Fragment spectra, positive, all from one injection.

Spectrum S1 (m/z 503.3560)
dominant (above 33% of base peak): 503.3555 [C25H52NaO8+ precursor]
intermediate (8-33%): 89.0597 [C4H9O2+]
minor (below 8%): 57.0702 [C4H9+], 71.0856 [C5H11+], 83.0855 [C6H11+], 85.1012 [C6H13+], 87.0440 [C4H7O2+], 93.0697 [C7H9+], 95.0855 [C7H11+], 97.1012 [C7H13+], 107.0855 [C8H11+], 109.1010 [C8H13+], 121.0648 [C8H9O+], 125.0960 [C8H13O+], 127.1118 [C8H15O+], 133.0859 [C6H13O3+], 165.0910 [C10H13O2+], 177.1122 [C8H17O4+], 201.1484 [C11H21O3+], 217.1432 [C11H21O4+], 221.1375 [C10H21O5+], 239.1488 [C10H23O6+], 283.2642, 291.2311, 343.2476, 359.2439, 407.3365 [C22H47O6+], 485.3441 [C25H50NaO7+]
Best ion formula, uncertain: C25H52NaO8+. Another ion of the same compound would help confirm this. Observed at 6.9 min.

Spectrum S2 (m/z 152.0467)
dominant (above 33% of base peak): 111.0200 [C4H8KO+]
intermediate (8-33%): 88.0041, 89.0018, 112.0176
minor (below 8%): 78.9986, 97.0095, 100.0140, 115.9638, 133.9744, 138.9798
Best ion formula, uncertain: C6H11KNO+. Another ion of the same compound would help confirm this. Observed at 7.4 min.

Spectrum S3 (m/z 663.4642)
dominant (above 33% of base peak): 663.4653 [C33H68NaO11+ precursor]
minor (below 8%): 57.0701 [C4H9+], 71.0855 [C5H11+], 73.0285 [C3H5O2+], 81.0699 [C6H9+], 87.0440 [C4H7O2+], 89.0596 [C4H9O2+], 95.0857 [C7H11+], 107.0853 [C8H11+], 109.1014 [C8H13+], 125.0961 [C8H13O+], 133.0859 [C6H13O3+], 137.1323 [C10H17+], 142.0862, 154.0861, 177.1121 [C8H17O4+], 184.0732 [C9H12O4+•], 283.2636 [C18H35O2+], 543.3862 [C28H56NaO8+], 544.3934
Best ion formula, uncertain: C33H68NaO11+. Another ion of the same compound would help confirm this. Observed at 7.2 min.

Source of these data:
Source given for the study: built environment
Instrument: Q Exactive
Sample: method: C18 positive ESI Q Exactive Plus; material: metal surface swab; extract: 50% ethanol; surface location: building_door_handle; setting: research building
Title: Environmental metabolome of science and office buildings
Tags: built environment
